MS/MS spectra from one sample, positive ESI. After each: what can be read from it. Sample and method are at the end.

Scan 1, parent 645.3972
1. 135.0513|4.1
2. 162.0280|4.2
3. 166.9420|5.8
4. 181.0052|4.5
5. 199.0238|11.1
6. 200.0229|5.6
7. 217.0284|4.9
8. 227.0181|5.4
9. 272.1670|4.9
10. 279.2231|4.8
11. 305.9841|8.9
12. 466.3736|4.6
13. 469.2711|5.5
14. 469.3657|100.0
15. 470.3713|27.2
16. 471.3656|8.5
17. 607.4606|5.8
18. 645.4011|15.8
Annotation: Best ion formula, uncertain: C35H58NaO9+. Elutes at 448 s.
Fragment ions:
- 645.4011 C35H58NaO9+ precursor
- 227.0181 C9H7O7+
- 199.0238 C8H7O6+

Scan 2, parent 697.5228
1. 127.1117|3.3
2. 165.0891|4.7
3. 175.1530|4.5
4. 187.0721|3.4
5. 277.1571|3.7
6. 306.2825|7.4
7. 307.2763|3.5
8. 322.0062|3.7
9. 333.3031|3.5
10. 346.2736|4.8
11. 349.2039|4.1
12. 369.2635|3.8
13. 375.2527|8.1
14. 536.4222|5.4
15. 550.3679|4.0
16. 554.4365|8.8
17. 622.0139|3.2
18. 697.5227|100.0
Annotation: Best ion formula, uncertain: C37H75N2NaO6P+. This ion alone may not settle the call. Elutes at 448 s.

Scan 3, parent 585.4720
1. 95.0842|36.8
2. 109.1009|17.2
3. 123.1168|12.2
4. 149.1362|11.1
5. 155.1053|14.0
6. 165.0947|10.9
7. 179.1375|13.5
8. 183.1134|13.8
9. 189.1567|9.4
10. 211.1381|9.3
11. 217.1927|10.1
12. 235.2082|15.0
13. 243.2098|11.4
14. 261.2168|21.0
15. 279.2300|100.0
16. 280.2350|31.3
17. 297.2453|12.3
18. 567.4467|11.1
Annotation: Best ion formula, uncertain: C34H65O7+. Elutes at 453 s.

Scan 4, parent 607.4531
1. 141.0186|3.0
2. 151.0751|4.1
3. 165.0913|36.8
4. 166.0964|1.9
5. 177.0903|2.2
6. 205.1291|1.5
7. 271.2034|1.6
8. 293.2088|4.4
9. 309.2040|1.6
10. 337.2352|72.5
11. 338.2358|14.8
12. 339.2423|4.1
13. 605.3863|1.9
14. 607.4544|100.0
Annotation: Best ion formula, uncertain: C34H64NaO7+. Elutes at 455 s.
Fragment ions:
- 607.4544 C34H64NaO7+ precursor
- 293.2088 C16H30NaO3+
- 165.0913 C10H13O2+
- 151.0751 C9H11O2+
- 141.0186 C6H5O4+

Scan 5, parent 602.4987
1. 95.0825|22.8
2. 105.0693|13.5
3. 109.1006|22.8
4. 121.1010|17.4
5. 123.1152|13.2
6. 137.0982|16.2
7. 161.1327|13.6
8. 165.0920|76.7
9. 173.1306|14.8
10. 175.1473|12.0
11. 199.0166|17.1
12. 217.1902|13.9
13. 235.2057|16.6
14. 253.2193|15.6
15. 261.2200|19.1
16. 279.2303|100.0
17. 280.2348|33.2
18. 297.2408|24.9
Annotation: Best ion formula, uncertain: C34H68NO7+. Elutes at 455 s.
Fragment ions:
- 297.2408 C18H33O3+
- 279.2303 C18H31O2+
- 261.2200 C18H29O+
- 235.2057 C16H27O+
- 175.1473 C13H19+
- 161.1327 C12H17+
- 121.1010 C9H13+
- 109.1006 C8H13+
- 105.0693 C8H9+

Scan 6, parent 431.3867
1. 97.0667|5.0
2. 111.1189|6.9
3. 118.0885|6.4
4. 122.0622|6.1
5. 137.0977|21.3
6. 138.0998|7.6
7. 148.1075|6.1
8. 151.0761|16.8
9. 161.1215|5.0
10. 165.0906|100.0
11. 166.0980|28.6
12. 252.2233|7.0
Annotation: Ranked ion formulas (unconfirmed): C29H51O2+ (score 0.33, explains 35%). Low-mass fragments fit 148.1075 C5H14N3O2+. Elutes at 474 s.

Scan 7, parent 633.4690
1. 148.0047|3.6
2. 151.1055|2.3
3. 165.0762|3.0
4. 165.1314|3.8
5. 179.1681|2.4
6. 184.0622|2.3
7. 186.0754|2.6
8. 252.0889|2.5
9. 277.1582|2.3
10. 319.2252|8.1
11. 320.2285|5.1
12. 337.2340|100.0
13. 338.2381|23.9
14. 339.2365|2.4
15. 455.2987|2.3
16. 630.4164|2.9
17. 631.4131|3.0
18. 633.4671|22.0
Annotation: Best ion formula, uncertain: C36H66NaO7+. Elutes at 477 s.
Fragment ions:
- 633.4671 C36H66NaO7+ precursor
- 337.2340 C18H34NaO4+
Chance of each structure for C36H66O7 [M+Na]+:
- CCCCCC=CCC(O)C(O)CCCCCCCC(=O)OC(CCCCCCCC(=O)O)C(O)CC=CCCCCC (in silico) 6%
- CCCCCC=CCC(O)C(O)CCCCCCCC(=O)OC(CC=CCCCCC)C(O)CCCCCCCC(=O)O (in silico) 3%
- CCCCCCC(O)CC=CCCCCCCC(O)C(=O)OC(CCCCCCC=CCC(O)CCCCCC)C(=O)O (in silico) 3%
- none of these 88%

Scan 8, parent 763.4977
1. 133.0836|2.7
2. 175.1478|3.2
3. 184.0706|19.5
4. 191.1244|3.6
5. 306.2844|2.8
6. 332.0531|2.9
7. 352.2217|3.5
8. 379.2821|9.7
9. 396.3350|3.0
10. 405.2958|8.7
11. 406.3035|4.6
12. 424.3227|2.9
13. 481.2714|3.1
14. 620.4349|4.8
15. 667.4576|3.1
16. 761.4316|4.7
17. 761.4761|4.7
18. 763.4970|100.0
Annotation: Best ion formula, uncertain: C40H73N2NaO8P+. This ion alone may not settle the call. Elutes at 502 s.
Fragment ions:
- 763.4970 C40H73N2NaO8P+ precursor
- 481.2714 C26H42O6P+
- 175.1478 C13H19+

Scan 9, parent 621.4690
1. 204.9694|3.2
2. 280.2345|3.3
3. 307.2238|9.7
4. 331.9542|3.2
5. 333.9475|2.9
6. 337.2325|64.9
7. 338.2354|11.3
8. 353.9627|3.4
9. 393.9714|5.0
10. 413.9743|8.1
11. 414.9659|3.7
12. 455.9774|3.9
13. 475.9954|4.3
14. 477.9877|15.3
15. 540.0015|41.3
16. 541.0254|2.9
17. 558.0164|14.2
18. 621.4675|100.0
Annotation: Best ion formula, uncertain: C35H66NaO7+. This scan alone may not settle the call. Elutes at 503 s.

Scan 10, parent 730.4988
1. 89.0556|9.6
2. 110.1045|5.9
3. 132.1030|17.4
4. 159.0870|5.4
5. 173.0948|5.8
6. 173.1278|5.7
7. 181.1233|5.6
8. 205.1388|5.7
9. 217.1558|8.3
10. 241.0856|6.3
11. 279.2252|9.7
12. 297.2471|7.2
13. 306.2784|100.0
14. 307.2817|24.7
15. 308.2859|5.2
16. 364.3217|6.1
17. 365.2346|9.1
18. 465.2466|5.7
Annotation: Best ion formula, uncertain: C39H73NO9P+. This scan alone may not settle the call. Elutes at 505 s.
Fragment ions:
- 364.3217 C23H42NO2+
- 306.2784 C20H36NO+
- 241.0856 C15H13O3+
Chance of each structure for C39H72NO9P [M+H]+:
- CCCCCC=CCC=CCCCCCCCC(=O)NCCOP(=O)(O)OCC(COC(=O)CCCCCCC)OC(=O)CCCCCCC 11%
- CCCCCC=CCC=CCCCCCCCC(=O)NCCOP(=O)(O)OCC(COC(=O)CCCCC)OC(=O)CCCCCCCCC 11%
- CCCCCC=CCC=CCCCCCCCC(=O)NCCOP(=O)(O)OCC(COC(=O)CCCCCCCCC)OC(=O)CCCCC 11%
- CCCCCC=CCC=CCCCCCCCC(=O)NCCOP(=O)(O)OCC(COC(=O)CCCCCCCCCCC)OC(=O)CCC 5%
- CCCCCC=CCC=CCCCCCCCC(=O)NCCOP(=O)(O)OCC(COC(C)=O)OC(=O)CCCCCCCCCCCCC 4%
- none of these 58%

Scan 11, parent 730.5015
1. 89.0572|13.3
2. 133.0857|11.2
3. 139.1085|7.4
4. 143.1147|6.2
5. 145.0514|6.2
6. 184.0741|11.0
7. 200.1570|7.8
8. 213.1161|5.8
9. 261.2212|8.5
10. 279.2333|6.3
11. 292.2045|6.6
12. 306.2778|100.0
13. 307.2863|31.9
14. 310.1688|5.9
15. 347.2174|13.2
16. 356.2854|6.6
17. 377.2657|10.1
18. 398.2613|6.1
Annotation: Best ion formula, uncertain: C39H73NO9P+. Elutes at 506 s.
Fragment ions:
- 306.2778 C20H36NO+
- 261.2212 C18H29O+
Chance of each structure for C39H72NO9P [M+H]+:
- CCCCCC=CCC=CCCCCCCCC(=O)NCCOP(=O)(O)OCC(COC(=O)CCCCCCC)OC(=O)CCCCCCC 14%
- CCCCCC=CCC=CCCCCCCCC(=O)NCCOP(=O)(O)OCC(COC(=O)CCCCC)OC(=O)CCCCCCCCC 14%
- CCCCCC=CCC=CCCCCCCCC(=O)NCCOP(=O)(O)OCC(COC(=O)CCCCCCCCC)OC(=O)CCCCC 14%
- CCCCCC=CCC=CCCCCCCCC(=O)NCCOP(=O)(O)OCC(COC(=O)CCCCCCCCCCC)OC(=O)CCC 6%
- CCCCCC=CCC=CCCCCCCCC(=O)NCCOP(=O)(O)OCC(COC(C)=O)OC(=O)CCCCCCCCCCCCC 5%
- none of these 47%

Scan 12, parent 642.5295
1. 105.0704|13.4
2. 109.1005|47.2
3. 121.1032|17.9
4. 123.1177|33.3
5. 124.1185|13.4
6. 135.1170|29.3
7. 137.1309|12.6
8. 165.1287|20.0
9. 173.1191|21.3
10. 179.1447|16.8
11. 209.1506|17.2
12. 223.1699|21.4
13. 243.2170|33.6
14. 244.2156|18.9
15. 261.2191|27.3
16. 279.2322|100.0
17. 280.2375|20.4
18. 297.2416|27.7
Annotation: Best ion formula, uncertain: C37H72NO7+. Elutes at 523 s.

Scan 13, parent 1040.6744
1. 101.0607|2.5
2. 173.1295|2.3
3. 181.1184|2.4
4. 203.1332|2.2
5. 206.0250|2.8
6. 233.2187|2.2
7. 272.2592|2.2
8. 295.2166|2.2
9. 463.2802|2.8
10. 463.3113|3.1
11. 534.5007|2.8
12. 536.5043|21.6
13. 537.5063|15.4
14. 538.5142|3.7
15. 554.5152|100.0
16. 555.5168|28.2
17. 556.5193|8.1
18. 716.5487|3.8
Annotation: Best ion formula, uncertain: C52H98NO19+. Some main peaks are unassigned, so the spectrum may be mixed. Elutes at 558 s.

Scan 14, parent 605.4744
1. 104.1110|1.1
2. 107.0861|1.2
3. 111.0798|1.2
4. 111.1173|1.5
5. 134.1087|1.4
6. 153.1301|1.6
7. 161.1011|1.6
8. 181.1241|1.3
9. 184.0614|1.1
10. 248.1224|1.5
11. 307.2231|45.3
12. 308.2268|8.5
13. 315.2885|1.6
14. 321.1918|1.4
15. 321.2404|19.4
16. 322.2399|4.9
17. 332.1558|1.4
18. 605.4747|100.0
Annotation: Likely formula C35H66O6 ([M+Na]+, ion C35H66NaO6+). This ion alone may not settle the call. Elutes at 561 s.
Fragment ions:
- 605.4747 C35H66NaO6+ precursor
- 307.2231 C17H32NaO3+

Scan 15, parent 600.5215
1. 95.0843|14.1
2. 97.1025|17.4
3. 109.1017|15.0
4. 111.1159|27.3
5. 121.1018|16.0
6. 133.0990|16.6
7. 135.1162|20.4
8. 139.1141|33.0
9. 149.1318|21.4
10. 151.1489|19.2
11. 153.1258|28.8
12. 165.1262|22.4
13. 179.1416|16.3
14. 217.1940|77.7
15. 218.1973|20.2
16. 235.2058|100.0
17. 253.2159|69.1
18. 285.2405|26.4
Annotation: Likely formula C35H66O6 ([M+NH4]+, ion C35H70NO6+). This scan alone may not settle the call. Elutes at 562 s.
Fragment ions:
- 285.2405 C17H33O3+
- 253.2159 C16H29O2+
- 235.2058 C16H27O+
- 217.1940 C16H25+
- 165.1262 C11H17O+
- 149.1318 C11H17+
- 135.1162 C10H15+
- 121.1018 C9H13+
- 111.1159 C8H15+
- 109.1017 C8H13+

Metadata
Organism: Mus musculus
Mass spectrometer: maXis
Preparation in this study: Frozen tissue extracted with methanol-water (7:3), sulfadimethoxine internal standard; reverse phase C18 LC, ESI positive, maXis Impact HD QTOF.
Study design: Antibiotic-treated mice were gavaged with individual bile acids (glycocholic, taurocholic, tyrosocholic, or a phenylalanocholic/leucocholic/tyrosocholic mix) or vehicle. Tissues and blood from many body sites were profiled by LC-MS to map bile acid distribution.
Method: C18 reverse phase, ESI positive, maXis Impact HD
Health: healthy
Background: antibiotic treated (ampicillin, vancomycin, neomycin, metronidazole)
Treatment: gavage of Glycocholic acid
Extract: methanol-water (7:3)
Material: feces
Dataset: Antibiotic Mice All Tissue
